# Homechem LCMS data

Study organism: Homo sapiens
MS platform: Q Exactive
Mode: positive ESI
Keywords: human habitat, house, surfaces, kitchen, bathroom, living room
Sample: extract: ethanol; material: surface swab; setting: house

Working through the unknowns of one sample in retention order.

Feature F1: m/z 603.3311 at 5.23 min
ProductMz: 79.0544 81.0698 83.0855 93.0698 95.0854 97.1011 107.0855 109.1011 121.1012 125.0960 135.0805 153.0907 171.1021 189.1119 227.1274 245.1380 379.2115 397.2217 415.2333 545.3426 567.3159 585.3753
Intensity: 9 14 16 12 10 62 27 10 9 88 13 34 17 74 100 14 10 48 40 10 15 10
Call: Formula candidates: C37H47O7+, score 0.56. The first would be C37H46O7 as [M+H]+. Assuming C37H47O7+: main product ions: 397.2217 C21H33O7+, 379.2115 C21H31O6+, 245.1380 C12H21O5+, 227.1274 C12H19O4+, 189.1119 C9H17O4+, 171.1021 C9H15O3+, 153.0907 C9H13O2+, 135.0805 C9H11O+, 125.0960 C8H13O+, 121.1012 C9H13+, 109.1011 C8H13+, 107.0855 C8H11+, 97.1011 C7H13+, 95.0854 C7H11+, 93.0698 C7H9+, 83.0855 C6H11+, 81.0698 C6H9+, 79.0544 C6H7+. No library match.

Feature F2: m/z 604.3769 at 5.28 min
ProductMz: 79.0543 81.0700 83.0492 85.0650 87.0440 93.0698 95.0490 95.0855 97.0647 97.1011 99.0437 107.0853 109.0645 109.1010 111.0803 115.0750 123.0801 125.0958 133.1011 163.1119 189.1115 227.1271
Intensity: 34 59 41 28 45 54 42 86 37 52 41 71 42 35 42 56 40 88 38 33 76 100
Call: Fragments with one fitting formula: 163.1119 C11H15O+, 133.1011 C10H13+, 125.0958 C8H13O+, 123.0801 C8H11O+, 115.0750 C6H11O2+, 111.0803 C7H11O+, 109.1010 C8H13+, 109.0645 C7H9O+, 107.0853 C8H11+, 99.0437 C5H7O2+, 97.1011 C7H13+, 97.0647 C6H9O+, 95.0855 C7H11+, 95.0490 C6H7O+, 93.0698 C7H9+, 87.0440 C4H7O2+, 85.0650 C5H9O+, 83.0492 C5H7O+, 81.0700 C6H9+, 79.0543 C6H7+. Formula candidates: C34H55NO6P+, score 0.24. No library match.

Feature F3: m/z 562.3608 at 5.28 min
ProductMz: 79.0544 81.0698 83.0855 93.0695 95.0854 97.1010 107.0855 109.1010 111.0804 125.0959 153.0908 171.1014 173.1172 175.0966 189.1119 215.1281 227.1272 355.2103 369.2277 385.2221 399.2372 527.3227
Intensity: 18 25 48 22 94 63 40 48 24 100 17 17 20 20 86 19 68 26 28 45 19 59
annotation: [C6H7+] [C6H9+] [C6H11+] [C7H9+] [C7H11+] [C7H13+] [C8H11+] [C8H13+] [C7H11O+] [C8H13O+] [C9H13O2+] [C9H15O3+] [C9H17O3+] [C8H15O4+] [C9H17O4+] [C11H19O4+] [C12H19O4+] [C19H31O6+] [C20H33O6+] [C20H33O7+] [C21H35O7+] [C28H47O9+]
Call: Tentative composition C28H52NO10+.

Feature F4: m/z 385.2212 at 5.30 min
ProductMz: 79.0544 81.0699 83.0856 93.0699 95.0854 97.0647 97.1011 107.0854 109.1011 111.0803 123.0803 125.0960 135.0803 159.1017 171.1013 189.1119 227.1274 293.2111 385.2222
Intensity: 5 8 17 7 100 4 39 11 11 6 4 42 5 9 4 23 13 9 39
annotation: [C6H7+] [C6H9+] [C6H11+] [C7H9+] [C7H11+] [C6H9O+] [C7H13+] [C8H11+] [C8H13+] [C7H11O+] [C8H11O+] [C8H13O+] [C9H11O+] [C8H15O3+] [C9H15O3+] [C9H17O4+] [C12H19O4+] [C18H29O3+] [C18H34NaO7+ (precursor)]
Call: Tentative composition C18H34NaO7+. This ion alone may not settle the call.

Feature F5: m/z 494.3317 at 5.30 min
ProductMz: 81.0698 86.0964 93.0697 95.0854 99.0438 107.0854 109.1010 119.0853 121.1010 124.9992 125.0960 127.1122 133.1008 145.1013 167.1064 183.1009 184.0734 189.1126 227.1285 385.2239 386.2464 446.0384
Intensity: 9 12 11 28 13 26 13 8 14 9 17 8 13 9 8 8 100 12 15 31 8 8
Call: Fragments with one fitting formula: 145.1013 C11H13+, 133.1008 C10H13+, 127.1122 C8H15O+, 125.0960 C8H13O+, 121.1010 C9H13+, 119.0853 C9H11+, 109.1010 C8H13+, 107.0854 C8H11+, 99.0438 C5H7O2+, 95.0854 C7H11+, 93.0697 C7H9+, 86.0964 C5H12N+, 81.0698 C6H9+. No confident formula. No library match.

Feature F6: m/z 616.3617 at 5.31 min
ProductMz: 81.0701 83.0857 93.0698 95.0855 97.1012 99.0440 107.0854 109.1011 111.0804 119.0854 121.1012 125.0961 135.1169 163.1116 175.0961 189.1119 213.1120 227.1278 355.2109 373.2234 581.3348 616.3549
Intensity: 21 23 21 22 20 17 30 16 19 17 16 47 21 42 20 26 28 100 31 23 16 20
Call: Formula candidates: C31H55NO9P+, score 0.50; C38H50NO6+, score 0.15. The first would be C31H54NO9P as [M+H]+. Assuming C31H55NO9P+: assigned ions: 355.2109 C19H31O6+, 227.1278 C12H19O4+, 213.1120 C11H17O4+, 189.1119 C9H17O4+, 175.0961 C8H15O4+, 163.1116 C11H15O+, 135.1169 C10H15+, 125.0961 C8H13O+, 121.1012 C9H13+, 119.0854 C9H11+, 111.0804 C7H11O+, 109.1011 C8H13+, 107.0854 C8H11+, 99.0440 C5H7O2+, 97.1012 C7H13+, 95.0855 C7H11+, 93.0698 C7H9+, 83.0857 C6H11+, 81.0701 C6H9+. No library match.

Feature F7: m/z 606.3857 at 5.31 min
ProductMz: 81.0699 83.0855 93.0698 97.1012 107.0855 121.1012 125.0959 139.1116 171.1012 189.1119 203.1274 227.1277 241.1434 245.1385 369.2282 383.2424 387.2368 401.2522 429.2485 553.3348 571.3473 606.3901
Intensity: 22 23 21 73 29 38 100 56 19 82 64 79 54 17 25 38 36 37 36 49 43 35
annotation: [C6H9+] [C6H11+] [C7H9+] [C7H13+] [C8H11+] [C9H13+] [C8H13O+] [C9H15O+] [C9H15O3+] [C9H17O4+] [C10H19O4+] [C12H19O4+] [C13H21O4+] [C12H21O5+] [C20H33O6+] [C21H35O6+] [C20H35O7+] [C21H37O7+] [C22H37O8+] [C30H49O9+] [C30H51O10+] [C30H56NO11+ (precursor)]
Call: Tentative composition C30H56NO11+.

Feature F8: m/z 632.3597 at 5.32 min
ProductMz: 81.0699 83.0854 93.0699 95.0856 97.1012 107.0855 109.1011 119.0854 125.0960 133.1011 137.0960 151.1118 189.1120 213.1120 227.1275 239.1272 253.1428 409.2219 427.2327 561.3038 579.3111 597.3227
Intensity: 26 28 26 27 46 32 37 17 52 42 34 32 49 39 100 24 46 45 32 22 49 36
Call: Mass differences fit H2O + NH3 to 597.3227. Fragments with one fitting formula: 151.1118 C10H15O+, 137.0960 C9H13O+, 133.1011 C10H13+, 125.0960 C8H13O+, 119.0854 C9H11+, 109.1011 C8H13+, 107.0855 C8H11+, 97.1012 C7H13+, 95.0856 C7H11+, 93.0699 C7H9+, 83.0854 C6H11+, 81.0699 C6H9+. Formula candidates: C38H50NO7+, score 0.13. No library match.

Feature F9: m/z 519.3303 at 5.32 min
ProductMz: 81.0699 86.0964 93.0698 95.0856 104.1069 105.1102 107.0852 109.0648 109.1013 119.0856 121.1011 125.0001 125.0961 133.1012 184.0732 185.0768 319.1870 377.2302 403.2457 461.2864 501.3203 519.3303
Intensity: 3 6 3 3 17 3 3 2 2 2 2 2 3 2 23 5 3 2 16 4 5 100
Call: Mass differences fit H2O to 501.3203. Fragments with one fitting formula: 133.1012 C10H13+, 125.0961 C8H13O+, 121.1011 C9H13+, 119.0856 C9H11+, 109.1013 C8H13+, 109.0648 C7H9O+, 107.0852 C8H11+, 104.1069 C5H14NO+, 95.0856 C7H11+, 93.0698 C7H9+, 86.0964 C5H12N+, 81.0699 C6H9+. Possible markers: 104.1069 (choline). No confident formula. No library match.

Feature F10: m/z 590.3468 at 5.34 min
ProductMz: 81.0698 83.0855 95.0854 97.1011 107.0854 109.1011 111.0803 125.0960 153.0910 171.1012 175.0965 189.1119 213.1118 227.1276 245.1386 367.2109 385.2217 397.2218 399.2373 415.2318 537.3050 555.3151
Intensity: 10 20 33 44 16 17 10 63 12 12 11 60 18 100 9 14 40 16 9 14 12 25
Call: Fragments with one fitting formula: 171.1012 C9H15O3+, 153.0910 C9H13O2+, 125.0960 C8H13O+, 111.0803 C7H11O+, 109.1011 C8H13+, 107.0854 C8H11+, 97.1011 C7H13+, 95.0854 C7H11+, 83.0855 C6H11+, 81.0698 C6H9+. Formula candidates: C29H53NO9P+, score 0.09. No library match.

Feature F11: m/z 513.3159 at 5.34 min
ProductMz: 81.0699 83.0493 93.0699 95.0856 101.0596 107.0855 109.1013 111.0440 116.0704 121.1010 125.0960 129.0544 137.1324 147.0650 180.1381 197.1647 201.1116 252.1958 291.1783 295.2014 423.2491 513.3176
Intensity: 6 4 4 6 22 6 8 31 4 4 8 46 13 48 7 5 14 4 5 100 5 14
annotation: [C6H9+] [C5H7O+] [C7H9+] [C7H11+] [C5H9O2+] [C8H11+] [C8H13+] [C6H7O2+] - [C9H13+] [C8H13O+] [C6H9O3+] [C10H17+] [C6H11O4+] - - [C10H17O4+] - - - [C25H36NaO4+] [C29H46NaO6+ (precursor)]
Call: Tentative composition C29H46NaO6+. This spectrum alone may not be enough to confirm it.

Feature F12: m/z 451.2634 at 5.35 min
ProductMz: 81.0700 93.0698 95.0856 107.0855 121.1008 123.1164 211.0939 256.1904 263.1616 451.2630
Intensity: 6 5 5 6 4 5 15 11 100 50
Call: Fragments with one fitting formula: 107.0855 C8H11+, 81.0700 C6H9+. No confident formula. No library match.

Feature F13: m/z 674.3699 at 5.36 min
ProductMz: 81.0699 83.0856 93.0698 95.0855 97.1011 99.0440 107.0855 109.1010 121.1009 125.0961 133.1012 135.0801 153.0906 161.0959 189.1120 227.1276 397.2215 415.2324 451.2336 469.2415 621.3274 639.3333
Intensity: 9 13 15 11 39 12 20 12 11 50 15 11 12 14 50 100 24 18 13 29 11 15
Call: Mass differences fit H2O + NH3 to 639.3333. Fragments with one fitting formula: 135.0801 C9H11O+, 133.1012 C10H13+, 125.0961 C8H13O+, 121.1009 C9H13+, 109.1010 C8H13+, 107.0855 C8H11+, 99.0440 C5H7O2+, 97.1011 C7H13+, 95.0855 C7H11+, 93.0698 C7H9+, 83.0856 C6H11+, 81.0699 C6H9+. Formula candidates: C40H52NO8+, score 0.16. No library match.

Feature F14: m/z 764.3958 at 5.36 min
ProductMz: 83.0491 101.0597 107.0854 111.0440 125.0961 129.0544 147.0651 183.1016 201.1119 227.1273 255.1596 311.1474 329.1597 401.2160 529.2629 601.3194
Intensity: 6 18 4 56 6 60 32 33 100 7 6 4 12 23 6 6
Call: Fragments with one fitting formula: 147.0651 C6H11O4+, 129.0544 C6H9O3+, 125.0961 C8H13O+, 111.0440 C6H7O2+, 101.0597 C5H9O2+, 83.0491 C5H7O+. No confident formula. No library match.

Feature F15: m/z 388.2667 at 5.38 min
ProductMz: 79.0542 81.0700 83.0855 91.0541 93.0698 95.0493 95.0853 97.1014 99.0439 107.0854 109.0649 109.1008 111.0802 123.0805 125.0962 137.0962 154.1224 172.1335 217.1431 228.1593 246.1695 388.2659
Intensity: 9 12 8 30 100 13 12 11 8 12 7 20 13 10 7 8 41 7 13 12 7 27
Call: Fragments with one fitting formula: 172.1335 C9H18NO2+, 154.1224 C9H16NO+, 137.0962 C9H13O+, 125.0962 C8H13O+, 123.0805 C8H11O+, 111.0802 C7H11O+, 109.1008 C8H13+, 109.0649 C7H9O+, 107.0854 C8H11+, 99.0439 C5H7O2+, 97.1014 C7H13+, 95.0853 C7H11+, 95.0493 C6H7O+, 93.0698 C7H9+, 91.0541 C7H7+, 83.0855 C6H11+, 81.0700 C6H9+, 79.0542 C6H7+. Possible markers: 91.0541 (benzyl or tropylium). Formula candidates: C18H39NNaO6+, score 0.09. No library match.

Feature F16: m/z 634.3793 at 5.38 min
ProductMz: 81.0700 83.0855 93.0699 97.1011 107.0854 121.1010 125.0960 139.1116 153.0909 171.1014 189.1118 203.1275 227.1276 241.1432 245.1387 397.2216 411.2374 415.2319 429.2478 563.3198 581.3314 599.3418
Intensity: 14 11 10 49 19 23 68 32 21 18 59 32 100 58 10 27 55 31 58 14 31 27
annotation: [C6H9+] [C6H11+] [C7H9+] [C7H13+] [C8H11+] [C9H13+] [C8H13O+] [C9H15O+] [C9H13O2+] [C9H15O3+] [C9H17O4+] [C10H19O4+] [C12H19O4+] [C13H21O4+] [C12H21O5+] [C21H33O7+] [C22H35O7+] [C21H35O8+] [C22H37O8+] [C31H47O9+] [C31H49O10+] [C31H51O11+]
Call: Tentative composition C31H56NO12+.

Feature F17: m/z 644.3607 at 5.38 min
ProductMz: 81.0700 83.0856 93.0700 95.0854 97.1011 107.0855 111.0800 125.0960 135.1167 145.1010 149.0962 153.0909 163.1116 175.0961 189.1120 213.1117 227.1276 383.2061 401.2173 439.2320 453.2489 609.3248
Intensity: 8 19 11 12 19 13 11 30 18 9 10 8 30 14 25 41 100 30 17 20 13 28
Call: Mass differences fit H2O + NH3 to 609.3248. Fragments with one fitting formula: 163.1116 C11H15O+, 149.0962 C10H13O+, 145.1010 C11H13+, 135.1167 C10H15+, 125.0960 C8H13O+, 111.0800 C7H11O+, 107.0855 C8H11+, 97.1011 C7H13+, 95.0854 C7H11+, 93.0700 C7H9+, 83.0856 C6H11+, 81.0700 C6H9+. No confident formula. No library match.

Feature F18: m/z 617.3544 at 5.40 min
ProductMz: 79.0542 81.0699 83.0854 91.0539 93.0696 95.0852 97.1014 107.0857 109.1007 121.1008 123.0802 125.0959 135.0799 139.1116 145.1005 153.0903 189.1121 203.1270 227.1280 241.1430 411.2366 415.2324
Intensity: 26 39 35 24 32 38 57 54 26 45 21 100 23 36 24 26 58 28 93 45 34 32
annotation: [C6H7+] [C6H9+] [C6H11+] [C7H7+] [C7H9+] [C7H11+] [C7H13+] [C8H11+] [C8H13+] [C9H13+] [C8H11O+] [C8H13O+] [C9H11O+] [C9H15O+] [C11H13+] [C9H13O2+] [C9H17O4+] [C10H19O4+] [C12H19O4+] [C13H21O4+] [C22H35O7+] [C21H35O8+]
Call: Tentative composition C31H53O12+.

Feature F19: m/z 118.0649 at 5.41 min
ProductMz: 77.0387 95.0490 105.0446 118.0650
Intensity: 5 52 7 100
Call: Tentative composition C8H8N+.

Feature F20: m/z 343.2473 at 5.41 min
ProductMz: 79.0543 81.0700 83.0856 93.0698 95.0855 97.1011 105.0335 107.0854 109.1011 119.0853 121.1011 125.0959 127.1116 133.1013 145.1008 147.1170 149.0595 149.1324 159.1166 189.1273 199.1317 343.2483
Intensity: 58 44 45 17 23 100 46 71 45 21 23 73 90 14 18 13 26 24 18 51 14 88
annotation: [C6H7+] [C6H9+] [C6H11+] [C7H9+] [C7H11+] [C7H13+] [C7H5O+] [C8H11+] [C8H13+] [C9H11+] [C9H13+] [C8H13O+] [C8H15O+] [C10H13+] [C11H13+] [C11H15+] [C9H9O2+] [C11H17+] [C12H15+] - [C11H19O3+] [C19H35O5+ (precursor)]
Call: Tentative composition C19H35O5+.

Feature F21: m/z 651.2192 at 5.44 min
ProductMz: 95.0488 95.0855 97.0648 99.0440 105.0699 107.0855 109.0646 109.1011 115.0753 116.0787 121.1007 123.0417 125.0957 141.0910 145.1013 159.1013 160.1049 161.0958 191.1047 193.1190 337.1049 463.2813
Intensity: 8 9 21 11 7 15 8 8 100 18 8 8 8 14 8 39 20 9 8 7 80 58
annotation: [C6H7O+] [C7H11+] [C6H9O+] [C5H7O2+] [C8H9+] [C8H11+] [C7H9O+] [C8H13+] [C6H11O2+] - [C9H13+] [C5H8NaO2+] [C8H13O+] [C8H13O2+] [C11H13+] [C8H15O3+] - [C11H13O+] [C10H16NaO2+] [C10H18NaO2+] [C18H18NaO5+] -
Call: Tentative composition C36H36NaO10+.

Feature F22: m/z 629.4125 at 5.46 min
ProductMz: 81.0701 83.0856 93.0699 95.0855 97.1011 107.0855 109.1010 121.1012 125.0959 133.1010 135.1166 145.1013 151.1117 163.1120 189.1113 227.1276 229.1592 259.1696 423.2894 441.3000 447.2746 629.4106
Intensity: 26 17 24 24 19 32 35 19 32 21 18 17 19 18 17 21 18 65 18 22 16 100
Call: Fragments with one fitting formula: 163.1120 C11H15O+, 151.1117 C10H15O+, 145.1013 C11H13+, 135.1166 C10H15+, 133.1010 C10H13+, 125.0959 C8H13O+, 121.1012 C9H13+, 109.1010 C8H13+, 107.0855 C8H11+, 97.1011 C7H13+, 95.0855 C7H11+, 93.0699 C7H9+, 83.0856 C6H11+, 81.0701 C6H9+. Formula candidates: C31H57N4O9+, score 0.11. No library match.
